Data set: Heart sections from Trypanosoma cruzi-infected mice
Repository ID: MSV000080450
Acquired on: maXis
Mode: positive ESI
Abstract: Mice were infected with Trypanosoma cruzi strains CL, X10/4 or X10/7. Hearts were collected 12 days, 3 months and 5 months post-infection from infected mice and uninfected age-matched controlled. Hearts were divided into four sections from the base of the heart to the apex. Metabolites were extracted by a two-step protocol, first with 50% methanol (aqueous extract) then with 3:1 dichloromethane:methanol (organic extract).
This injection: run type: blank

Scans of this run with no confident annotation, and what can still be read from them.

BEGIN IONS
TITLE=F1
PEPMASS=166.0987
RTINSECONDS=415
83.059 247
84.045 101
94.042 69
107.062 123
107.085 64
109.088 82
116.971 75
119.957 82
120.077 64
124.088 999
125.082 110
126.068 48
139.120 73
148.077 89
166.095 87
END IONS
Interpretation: Best ion formula, uncertain: C8H12N3O+. Confidence 0.64.
Annotated peaks: 83.059: C4H7N2+ (C4H5NO lost); 84.045: C4H6NO+ (C4H6N2 lost); 107.062: C6H7N2+ (C2H5NO lost); 124.088: C6H10N3+ (C2H2O lost)

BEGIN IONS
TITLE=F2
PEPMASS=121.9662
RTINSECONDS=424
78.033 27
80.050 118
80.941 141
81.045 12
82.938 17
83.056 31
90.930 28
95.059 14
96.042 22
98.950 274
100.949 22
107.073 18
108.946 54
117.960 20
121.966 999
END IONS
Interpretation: Reads as inorganic or metal-containing ion. Confidence 0.80.

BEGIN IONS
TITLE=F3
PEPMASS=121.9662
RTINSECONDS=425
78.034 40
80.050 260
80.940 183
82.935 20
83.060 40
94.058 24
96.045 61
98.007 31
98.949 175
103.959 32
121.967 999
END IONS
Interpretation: Reads as inorganic or metal-containing ion. A better scan would help confirm this. Confidence 0.78.

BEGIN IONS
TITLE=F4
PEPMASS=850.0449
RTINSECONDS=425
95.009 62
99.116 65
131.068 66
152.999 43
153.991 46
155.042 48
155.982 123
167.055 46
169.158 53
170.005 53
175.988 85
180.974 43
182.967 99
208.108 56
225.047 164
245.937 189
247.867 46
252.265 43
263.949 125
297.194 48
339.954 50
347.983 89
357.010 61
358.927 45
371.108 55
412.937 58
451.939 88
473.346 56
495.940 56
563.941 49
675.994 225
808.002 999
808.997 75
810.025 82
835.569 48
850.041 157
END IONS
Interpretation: Precursor loses C3H6 to 808.002.

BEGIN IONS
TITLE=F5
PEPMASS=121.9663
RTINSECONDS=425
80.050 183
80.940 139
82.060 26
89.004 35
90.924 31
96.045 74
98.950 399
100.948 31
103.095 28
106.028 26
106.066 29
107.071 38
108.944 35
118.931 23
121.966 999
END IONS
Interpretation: Reads as inorganic or metal-containing ion. Confidence 0.80.

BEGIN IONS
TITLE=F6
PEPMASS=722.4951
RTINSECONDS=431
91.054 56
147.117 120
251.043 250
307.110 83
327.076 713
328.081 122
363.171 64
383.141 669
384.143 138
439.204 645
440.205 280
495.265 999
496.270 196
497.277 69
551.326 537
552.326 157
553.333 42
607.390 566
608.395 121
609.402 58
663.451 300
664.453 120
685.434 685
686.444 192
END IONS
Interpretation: Best ion formula, uncertain: C37H73NO10P+. A better scan would help confirm this.

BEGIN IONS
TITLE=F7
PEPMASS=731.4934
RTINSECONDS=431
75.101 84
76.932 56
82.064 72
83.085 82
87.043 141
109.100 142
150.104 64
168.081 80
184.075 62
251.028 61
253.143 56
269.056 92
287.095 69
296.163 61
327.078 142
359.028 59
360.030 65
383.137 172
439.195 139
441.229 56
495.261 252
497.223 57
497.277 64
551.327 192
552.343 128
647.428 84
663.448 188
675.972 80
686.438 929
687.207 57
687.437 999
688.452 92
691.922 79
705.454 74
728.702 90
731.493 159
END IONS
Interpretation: Precursor loses C2H7N to 686.438.

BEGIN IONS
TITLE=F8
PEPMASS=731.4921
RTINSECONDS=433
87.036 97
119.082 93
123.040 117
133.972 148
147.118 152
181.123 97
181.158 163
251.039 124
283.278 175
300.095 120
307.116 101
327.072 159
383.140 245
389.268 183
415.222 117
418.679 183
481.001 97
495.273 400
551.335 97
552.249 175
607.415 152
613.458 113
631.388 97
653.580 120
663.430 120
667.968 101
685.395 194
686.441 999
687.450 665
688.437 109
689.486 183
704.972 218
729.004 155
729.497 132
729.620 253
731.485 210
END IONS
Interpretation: Best ion formula, uncertain: C41H73NaO7P+. This ion alone may not settle the call. Much of the strong signal is not assigned to this ion.

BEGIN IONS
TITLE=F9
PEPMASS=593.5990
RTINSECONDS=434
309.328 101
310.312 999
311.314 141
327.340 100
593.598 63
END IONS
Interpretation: [M+H]+ of C38H76N2O2; probably CCCCCCCCCCCCCCCCCC(=O)NCCNC(=O)CCCCCCCCCCCCCCCCC or a near isomer. Likely class: Fatty Acyls. Confidence 0.75.
Chance of each structure for C38H76N2O2 [M+H]+: CCCCCCCCCCCCCCCCCC(=O)NCCNC(=O)CCCCCCCCCCCCCCCCC: 75%; none of these: 25%
Annotated peaks: 309.328: C20H41N2+; 310.312: C20H40NO+; 327.340: C20H43N2O+; 593.598: C38H77N2O2+ precursor

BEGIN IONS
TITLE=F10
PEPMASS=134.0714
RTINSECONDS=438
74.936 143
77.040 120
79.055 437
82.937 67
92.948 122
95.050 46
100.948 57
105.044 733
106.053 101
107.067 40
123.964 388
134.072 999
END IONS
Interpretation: Likely formula C7H7N3 ([M+H]+, ion C7H8N3+). Confidence 0.87.
Annotated peaks: 77.040: C6H5+ (CH3N3 lost); 79.055: C6H7+ (CHN3 lost); 105.044: C6H5N2+ (CH3N lost); 134.072: C7H8N3+ precursor

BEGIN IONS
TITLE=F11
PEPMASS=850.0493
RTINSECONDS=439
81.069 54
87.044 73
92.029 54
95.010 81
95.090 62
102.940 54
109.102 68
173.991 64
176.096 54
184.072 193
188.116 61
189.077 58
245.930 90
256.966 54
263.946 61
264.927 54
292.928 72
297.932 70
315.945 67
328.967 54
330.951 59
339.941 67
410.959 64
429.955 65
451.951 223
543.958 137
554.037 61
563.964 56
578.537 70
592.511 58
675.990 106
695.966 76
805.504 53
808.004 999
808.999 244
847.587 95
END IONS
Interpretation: Precursor loses C3H6 to 808.004.

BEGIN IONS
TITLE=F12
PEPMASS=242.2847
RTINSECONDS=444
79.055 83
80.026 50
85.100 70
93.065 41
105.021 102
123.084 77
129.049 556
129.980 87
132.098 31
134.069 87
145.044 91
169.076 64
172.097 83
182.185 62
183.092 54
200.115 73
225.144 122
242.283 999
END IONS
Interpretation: Best ion formula, uncertain: C16H36N+.

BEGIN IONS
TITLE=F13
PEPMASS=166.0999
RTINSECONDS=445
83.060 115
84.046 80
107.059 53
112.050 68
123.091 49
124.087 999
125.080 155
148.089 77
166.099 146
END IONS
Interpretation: Likely formula C8H11N3O ([M+H]+, ion C8H12N3O+). Confidence 0.80.
Chance of each structure for C8H11N3O [M+H]+: CC(=O)Nc1ccc(C)c(N)n1 (in silico): 8%; N-(2,4-diaminophenyl)acetamide, CC(=O)Nc1ccc(N)cc1N: 8%; CC(=O)Nc1nc(N)ccc1C (in silico): 4%; CC(=O)Nc1cc(C)cc(N)n1 (in silico): 4%; none of these: 76%
Annotated peaks: 83.060: C4H7N2+ (C4H5NO lost); 107.059: C6H7N2+ (C2H5NO lost); 112.050: C4H6N3O+ (C4H6 lost); 123.091: C7H11N2+ (HNCO lost); 124.087: C6H10N3+ (C2H2O lost); 166.099: C8H12N3O+ precursor

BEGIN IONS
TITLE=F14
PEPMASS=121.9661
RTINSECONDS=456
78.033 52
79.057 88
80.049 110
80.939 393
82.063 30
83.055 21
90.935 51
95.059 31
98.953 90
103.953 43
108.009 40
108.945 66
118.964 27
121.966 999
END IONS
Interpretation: Reads as inorganic or metal-containing ion. Confidence 0.80.

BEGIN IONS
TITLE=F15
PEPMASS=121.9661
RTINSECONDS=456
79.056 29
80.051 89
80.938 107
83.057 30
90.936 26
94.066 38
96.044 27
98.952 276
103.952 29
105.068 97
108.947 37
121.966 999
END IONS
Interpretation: Reads as inorganic or metal-containing ion. Confidence 0.80.
